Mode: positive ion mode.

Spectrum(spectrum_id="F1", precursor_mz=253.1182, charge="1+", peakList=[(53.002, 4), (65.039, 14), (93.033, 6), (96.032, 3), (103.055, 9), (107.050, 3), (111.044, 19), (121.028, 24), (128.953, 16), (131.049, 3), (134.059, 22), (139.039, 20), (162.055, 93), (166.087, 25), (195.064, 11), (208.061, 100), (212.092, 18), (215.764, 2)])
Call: Small ions: 139.039 C7H7O3+, 111.044 C6H7O2+, 103.055 C8H7+, 93.033 C6H5O+, 65.039 C5H5+. RT = 12.7 min

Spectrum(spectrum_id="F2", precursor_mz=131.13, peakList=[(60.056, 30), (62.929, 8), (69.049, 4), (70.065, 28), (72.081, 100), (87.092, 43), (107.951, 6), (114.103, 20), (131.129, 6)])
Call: Small ions: 114.103 C5H12N3+, 87.092 C4H11N2+, 72.081 C4H10N+, 70.065 C4H8N+. Commonly read as 70.065 (proline immonium), though other structures fit. RT = 12.6 min

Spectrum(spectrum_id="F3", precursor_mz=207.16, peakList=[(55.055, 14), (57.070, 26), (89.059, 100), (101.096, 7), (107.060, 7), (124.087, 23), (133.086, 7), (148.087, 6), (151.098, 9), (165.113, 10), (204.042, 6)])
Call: Small ions: 151.098 C7H11N4+, 148.087 C8H10N3+, 133.086 C6H13O3+, 124.087 C6H10N3+, 107.060 C6H7N2+, 101.096 C6H13O+, 89.059 C4H9O2+, 57.070 C4H9+. Commonly read as 89.059 (polyethylene glycol unit), though other structures fit. RT = 12.6 min

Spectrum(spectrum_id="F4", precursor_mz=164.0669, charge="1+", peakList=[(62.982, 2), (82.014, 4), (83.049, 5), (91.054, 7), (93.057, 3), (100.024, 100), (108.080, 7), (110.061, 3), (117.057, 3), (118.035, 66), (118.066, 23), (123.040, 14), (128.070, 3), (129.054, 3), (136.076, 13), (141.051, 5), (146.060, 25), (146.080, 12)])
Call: Reads as magnesium adduct ion (MgC6H10N3O+). A better scan would help confirm this. RT = 12.7 min

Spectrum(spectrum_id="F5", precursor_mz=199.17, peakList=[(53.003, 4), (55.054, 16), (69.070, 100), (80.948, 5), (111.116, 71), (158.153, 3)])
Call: Small ions: 111.116 C8H15+, 69.070 C5H9+, 55.054 C4H7+. RT = 12.5 min

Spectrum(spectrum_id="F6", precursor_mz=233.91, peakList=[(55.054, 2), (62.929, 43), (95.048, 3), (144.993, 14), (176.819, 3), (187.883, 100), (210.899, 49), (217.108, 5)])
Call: Reads as inorganic or metal-containing ion. RT = 12.7 min

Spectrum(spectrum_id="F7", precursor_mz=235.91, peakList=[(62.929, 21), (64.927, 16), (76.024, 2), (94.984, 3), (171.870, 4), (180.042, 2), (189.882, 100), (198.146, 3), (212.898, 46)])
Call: Reads as inorganic or metal-containing ion. RT = 12.7 min

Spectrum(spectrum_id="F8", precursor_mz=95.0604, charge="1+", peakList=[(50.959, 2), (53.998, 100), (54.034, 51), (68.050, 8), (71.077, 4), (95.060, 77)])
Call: Small ions: 68.050 C4H6N+, 54.034 C3H4N+. RT = 12.7 min

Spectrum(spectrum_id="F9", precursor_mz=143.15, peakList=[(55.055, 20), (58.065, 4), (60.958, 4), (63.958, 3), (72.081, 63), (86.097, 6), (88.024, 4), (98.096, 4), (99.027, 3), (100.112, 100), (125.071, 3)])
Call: The ion at 72.081 would be the monomer if this is a proton-bound dimer. RT = 12.5 min

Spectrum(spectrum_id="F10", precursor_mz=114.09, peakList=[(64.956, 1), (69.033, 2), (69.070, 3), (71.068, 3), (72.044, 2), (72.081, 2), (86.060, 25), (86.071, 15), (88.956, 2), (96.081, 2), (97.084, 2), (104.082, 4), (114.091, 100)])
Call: Small ions: 96.081 C6H10N+, 86.071 C3H8N3+, 86.060 C4H8NO+, 72.081 C4H10N+, 72.044 C3H6NO+, 69.070 C5H9+, 69.033 C4H5O+. RT = 12.7 min

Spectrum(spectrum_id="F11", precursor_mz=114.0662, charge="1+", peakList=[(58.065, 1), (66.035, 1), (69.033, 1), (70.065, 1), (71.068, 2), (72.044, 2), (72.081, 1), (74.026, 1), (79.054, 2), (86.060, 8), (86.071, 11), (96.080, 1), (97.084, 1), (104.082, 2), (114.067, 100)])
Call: Small ions: 86.071 C3H8N3+, 86.060 C4H8NO+, 72.044 C3H6NO+, 70.065 C4H8N+, 69.033 C4H5O+, 58.065 C3H8N+. RT = 12.6 min

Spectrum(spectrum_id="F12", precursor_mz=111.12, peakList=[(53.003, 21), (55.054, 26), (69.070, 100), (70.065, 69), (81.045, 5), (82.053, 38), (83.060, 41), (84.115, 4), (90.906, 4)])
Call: Not annotated. RT = 12.5 min

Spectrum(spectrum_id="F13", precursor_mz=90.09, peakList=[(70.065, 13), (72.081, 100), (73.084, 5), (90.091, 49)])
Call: Small ions: 72.081 C4H10N+. RT = 12.7 min

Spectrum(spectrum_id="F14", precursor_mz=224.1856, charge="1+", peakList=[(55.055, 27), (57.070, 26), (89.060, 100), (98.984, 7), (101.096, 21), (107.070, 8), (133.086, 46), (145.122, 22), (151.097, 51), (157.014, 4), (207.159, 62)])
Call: Small ions: 107.070 C4H11O3+. RT = 12.5 min

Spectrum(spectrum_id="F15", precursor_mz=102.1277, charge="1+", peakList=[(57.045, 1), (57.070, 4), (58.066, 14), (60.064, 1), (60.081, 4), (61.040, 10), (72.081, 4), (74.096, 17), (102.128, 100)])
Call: Small ions: 74.096 C4H12N+, 72.081 C4H10N+, 60.081 C3H10N+, 58.066 C3H8N+, 57.070 C4H9+. RT = 12.6 min

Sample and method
Sample origin: Homo sapiens
Instrument: Q Exactive
Method: pHILIC, Q Exactive, positive mode MS/MS
Extract: chloroform/methanol/water (1:3:1)
Clinical group: resistant hypertension patients
Smoking: NonSmoker
Material: urine
Dataset: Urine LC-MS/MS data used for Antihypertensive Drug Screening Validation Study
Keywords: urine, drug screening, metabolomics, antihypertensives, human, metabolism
